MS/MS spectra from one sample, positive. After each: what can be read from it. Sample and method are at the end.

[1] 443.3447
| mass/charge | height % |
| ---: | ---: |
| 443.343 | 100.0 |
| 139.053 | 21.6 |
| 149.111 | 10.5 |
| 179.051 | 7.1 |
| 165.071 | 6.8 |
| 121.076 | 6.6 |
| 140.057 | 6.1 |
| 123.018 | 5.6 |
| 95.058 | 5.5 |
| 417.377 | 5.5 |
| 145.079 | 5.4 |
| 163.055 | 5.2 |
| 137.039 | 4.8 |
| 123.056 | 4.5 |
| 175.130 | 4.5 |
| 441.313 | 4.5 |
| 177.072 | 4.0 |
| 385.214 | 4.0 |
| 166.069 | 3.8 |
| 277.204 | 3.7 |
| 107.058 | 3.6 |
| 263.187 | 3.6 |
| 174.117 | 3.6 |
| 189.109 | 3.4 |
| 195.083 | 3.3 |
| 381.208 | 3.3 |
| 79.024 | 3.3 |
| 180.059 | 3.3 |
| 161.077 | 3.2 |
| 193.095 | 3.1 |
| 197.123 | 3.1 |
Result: Low-mass fragments fit 163.055 C13H7+. RT = 576 s

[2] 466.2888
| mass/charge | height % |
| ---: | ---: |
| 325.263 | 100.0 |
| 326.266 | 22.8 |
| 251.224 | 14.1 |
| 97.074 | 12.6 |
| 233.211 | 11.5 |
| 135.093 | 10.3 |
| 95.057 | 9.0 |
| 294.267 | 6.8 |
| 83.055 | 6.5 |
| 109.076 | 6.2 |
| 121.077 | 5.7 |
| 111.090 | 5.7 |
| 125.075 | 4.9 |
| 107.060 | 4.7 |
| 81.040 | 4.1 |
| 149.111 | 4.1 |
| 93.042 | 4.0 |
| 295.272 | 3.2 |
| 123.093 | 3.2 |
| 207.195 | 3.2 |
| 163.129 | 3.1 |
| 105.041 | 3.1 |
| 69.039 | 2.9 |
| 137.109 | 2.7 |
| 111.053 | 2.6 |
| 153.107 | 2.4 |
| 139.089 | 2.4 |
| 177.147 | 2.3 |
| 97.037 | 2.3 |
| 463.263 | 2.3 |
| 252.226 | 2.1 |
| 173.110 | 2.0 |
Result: Low-mass fragments fit 109.076 C6H9N2+. RT = 304 s

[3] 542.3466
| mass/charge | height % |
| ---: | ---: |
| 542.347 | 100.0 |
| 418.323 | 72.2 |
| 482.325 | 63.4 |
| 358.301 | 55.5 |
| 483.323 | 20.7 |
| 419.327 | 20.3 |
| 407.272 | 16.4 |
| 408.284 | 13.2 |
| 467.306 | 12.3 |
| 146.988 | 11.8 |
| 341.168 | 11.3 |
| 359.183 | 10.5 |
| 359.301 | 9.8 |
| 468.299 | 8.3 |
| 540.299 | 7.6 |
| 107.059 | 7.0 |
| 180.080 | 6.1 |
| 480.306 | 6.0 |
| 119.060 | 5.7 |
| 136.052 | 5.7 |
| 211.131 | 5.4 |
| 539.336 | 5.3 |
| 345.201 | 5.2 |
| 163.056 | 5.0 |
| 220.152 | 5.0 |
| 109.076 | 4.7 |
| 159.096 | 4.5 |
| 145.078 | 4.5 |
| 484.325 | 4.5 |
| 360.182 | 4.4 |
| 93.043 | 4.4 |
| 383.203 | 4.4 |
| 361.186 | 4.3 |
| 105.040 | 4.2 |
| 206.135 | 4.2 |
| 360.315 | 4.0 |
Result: Precursor loses C2H4O2 to 482.325. Low-mass fragments fit 119.060 C7H7N2+, 109.076 C6H9N2+. RT = 343 s

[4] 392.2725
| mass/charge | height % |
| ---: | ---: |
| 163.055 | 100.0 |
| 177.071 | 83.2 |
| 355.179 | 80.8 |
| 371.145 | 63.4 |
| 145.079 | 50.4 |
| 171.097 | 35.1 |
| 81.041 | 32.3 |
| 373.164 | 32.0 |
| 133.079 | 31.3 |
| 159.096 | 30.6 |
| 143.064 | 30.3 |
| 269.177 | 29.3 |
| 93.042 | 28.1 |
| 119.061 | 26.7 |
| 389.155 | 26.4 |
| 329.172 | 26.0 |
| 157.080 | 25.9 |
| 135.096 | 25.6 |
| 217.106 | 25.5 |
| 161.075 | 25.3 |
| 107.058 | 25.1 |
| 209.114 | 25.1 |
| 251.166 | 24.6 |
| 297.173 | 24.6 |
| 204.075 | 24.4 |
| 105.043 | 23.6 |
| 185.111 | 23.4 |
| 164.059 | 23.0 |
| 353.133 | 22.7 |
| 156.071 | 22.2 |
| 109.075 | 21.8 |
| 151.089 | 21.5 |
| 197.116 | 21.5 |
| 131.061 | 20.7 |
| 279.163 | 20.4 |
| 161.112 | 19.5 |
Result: Low-mass fragments fit 119.061 C7H7N2+, 109.075 C6H9N2+. RT = 286 s

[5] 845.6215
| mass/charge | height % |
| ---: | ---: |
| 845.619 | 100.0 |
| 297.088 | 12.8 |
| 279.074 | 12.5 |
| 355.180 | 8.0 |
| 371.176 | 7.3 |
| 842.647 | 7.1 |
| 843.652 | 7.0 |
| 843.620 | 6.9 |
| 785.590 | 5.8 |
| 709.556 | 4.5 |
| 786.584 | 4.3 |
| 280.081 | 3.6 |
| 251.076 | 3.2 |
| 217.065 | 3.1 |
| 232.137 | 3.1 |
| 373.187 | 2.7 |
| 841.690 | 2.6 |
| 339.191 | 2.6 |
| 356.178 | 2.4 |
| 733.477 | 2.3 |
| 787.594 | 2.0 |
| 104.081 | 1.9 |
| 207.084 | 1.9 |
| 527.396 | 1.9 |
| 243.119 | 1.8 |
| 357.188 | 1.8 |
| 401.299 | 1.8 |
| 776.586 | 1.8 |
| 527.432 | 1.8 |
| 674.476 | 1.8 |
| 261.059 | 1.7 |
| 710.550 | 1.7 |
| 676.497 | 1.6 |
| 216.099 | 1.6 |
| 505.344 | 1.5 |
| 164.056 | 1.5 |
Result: Low-mass fragments fit 164.056 C6H6N5O+, 104.081 C3H10N3O+. RT = 705 s

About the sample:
Species: Sarcophyton glaucum
MS platform: maXis
Sample: material: soft coral tissue, dried; latitude and longitude as deposited: 7.70 N, 134.56 E; extract: dichloromethane-methanol (1:1); genotype: clade D; method: C18 reverse phase, ESI positive, maXis
Study: Sarcophyton coral samples from Palau
